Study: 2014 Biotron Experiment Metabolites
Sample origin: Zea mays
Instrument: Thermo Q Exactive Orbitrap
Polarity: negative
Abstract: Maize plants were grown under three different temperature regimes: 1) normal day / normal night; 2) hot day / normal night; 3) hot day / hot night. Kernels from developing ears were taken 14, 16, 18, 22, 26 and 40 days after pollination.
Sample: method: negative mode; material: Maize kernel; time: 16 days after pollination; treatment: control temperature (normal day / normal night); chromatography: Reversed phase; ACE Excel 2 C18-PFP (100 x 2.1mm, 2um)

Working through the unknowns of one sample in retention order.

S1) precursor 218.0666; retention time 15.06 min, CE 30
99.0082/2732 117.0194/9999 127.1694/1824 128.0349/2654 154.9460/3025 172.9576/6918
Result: Small ions: 128.0349 C5H6NO3-, 117.0194 C4H5O4-, 99.0082 C4H3O3-.

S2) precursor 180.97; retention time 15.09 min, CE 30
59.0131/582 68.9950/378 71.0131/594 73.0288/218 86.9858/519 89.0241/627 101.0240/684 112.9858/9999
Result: Reads as inorganic or metal-containing ion. Estimated probability 0.80.

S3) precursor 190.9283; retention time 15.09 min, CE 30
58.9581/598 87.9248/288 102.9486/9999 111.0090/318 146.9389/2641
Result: Reads as inorganic or metal-containing ion. Estimated probability 0.80.

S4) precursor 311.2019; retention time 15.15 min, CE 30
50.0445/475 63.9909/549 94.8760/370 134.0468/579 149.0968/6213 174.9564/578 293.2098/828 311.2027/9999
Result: Small ions: 149.0968 C10H13O-. The spectrum may be mixed.

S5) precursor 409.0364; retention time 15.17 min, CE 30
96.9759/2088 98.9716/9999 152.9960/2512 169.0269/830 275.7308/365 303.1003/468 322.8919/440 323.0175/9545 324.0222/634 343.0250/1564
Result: Not annotated.

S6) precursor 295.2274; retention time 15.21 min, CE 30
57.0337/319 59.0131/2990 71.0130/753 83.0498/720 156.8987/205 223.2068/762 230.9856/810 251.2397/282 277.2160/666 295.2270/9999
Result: Small ions: 83.0498 C5H7O-.

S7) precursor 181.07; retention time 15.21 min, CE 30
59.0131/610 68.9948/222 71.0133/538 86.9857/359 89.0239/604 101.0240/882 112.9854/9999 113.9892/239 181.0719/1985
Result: Small ions: 89.0239 C3H5O3-. The spectrum may be mixed.

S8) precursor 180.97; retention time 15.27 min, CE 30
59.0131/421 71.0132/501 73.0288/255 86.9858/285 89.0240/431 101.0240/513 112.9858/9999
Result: Reads as inorganic or metal-containing ion. Estimated probability 0.80.

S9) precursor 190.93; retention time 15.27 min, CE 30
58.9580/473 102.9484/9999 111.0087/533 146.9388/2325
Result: Reads as inorganic or metal-containing ion. Estimated probability 0.80.

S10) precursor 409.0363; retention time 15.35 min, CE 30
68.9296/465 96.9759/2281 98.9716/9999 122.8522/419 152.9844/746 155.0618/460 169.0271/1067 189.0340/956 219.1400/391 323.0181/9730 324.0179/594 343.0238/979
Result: Unassigned.

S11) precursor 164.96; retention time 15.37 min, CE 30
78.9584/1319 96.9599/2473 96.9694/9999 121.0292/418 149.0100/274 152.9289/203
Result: Reads as inorganic or metal-containing ion. Estimated probability 0.80.

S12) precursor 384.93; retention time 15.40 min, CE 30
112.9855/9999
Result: Probably not a sample metabolite as such: salt cluster ion, C3H8O11F3P2Na2-. Estimated probability 0.71.

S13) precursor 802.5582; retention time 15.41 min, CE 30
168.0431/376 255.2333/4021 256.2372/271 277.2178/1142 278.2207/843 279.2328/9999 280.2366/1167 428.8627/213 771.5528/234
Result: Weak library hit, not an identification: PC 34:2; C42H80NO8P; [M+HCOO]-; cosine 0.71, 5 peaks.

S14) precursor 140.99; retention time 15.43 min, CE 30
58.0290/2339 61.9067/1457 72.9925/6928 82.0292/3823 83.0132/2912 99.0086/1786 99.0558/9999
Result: Small ions: 72.9925 C2HO3-.

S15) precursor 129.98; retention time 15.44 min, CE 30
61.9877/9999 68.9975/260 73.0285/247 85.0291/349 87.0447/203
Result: Reads as inorganic or metal-containing ion. Estimated probability 0.80.

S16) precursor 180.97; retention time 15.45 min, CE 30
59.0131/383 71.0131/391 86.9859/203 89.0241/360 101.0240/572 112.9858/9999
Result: Reads as inorganic or metal-containing ion. Estimated probability 0.80.
